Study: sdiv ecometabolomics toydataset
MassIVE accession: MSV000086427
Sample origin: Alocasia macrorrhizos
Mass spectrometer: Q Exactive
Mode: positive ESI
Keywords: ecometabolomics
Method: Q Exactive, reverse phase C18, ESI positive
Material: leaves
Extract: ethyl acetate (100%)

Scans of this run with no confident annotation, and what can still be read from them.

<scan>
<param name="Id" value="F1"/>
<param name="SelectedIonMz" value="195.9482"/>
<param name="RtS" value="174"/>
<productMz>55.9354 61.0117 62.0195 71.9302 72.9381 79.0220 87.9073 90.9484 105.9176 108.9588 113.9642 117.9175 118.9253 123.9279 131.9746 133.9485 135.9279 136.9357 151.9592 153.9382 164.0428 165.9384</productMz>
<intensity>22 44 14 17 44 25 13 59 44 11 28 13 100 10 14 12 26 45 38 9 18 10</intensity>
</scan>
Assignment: Reads as inorganic or metal-containing ion. Confidence 0.80.

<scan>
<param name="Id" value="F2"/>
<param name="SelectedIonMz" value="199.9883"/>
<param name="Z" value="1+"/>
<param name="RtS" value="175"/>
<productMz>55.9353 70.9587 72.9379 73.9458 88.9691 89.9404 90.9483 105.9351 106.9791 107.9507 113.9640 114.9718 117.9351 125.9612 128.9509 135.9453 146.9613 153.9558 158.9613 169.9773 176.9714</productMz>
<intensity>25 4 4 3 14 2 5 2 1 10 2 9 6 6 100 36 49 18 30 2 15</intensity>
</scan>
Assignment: Reads as inorganic or metal-containing ion. Confidence 0.80.

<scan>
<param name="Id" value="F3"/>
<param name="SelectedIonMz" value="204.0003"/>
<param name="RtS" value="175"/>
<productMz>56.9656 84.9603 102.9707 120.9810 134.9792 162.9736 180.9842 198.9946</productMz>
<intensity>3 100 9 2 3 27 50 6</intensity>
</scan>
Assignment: Reads as inorganic or metal-containing ion. Confidence 0.80.

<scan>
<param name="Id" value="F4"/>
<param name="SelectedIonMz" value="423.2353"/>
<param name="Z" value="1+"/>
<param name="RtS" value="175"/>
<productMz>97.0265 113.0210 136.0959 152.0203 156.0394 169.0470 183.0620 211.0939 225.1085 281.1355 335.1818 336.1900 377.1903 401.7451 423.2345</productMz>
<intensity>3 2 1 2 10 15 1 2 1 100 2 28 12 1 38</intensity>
<label>"" "" "" "" "" "C6H10NaO4+" "" "" "" "C13H22NaO5+" "" "" "" "" "C21H36NaO7+ precursor"</label>
</scan>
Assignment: Tentative composition C21H36NaO7+. Confidence 0.51.

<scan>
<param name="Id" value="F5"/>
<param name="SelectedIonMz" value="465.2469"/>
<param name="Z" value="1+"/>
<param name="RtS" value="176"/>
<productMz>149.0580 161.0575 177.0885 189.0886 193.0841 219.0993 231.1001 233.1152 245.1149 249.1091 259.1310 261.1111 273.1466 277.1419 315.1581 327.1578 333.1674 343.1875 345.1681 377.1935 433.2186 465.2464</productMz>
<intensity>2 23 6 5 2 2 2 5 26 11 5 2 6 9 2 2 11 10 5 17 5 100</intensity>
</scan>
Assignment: Tentative composition C25H37O8+. A better scan would help confirm this.

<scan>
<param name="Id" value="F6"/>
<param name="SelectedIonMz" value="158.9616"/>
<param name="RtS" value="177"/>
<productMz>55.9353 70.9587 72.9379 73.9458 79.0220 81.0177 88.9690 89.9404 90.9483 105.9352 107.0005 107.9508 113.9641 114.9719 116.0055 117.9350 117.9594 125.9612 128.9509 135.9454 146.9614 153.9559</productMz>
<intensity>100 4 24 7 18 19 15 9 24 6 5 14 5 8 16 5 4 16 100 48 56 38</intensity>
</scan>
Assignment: Reads as inorganic or metal-containing ion. Confidence 0.80.

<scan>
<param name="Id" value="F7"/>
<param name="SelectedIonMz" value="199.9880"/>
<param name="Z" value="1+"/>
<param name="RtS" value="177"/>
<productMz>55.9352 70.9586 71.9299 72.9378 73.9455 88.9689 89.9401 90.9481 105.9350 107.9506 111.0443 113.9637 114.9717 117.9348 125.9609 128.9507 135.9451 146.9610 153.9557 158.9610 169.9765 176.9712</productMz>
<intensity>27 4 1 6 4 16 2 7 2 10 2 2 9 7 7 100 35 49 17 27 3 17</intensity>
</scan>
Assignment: Reads as inorganic or metal-containing ion. Confidence 0.80.

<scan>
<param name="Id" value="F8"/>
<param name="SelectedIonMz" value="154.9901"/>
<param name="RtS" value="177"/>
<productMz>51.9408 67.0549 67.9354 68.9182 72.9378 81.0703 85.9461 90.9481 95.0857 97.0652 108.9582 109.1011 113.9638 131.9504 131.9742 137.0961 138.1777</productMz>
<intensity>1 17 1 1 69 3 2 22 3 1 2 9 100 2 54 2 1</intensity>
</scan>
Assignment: Reads as inorganic or metal-containing ion. Confidence 0.80.
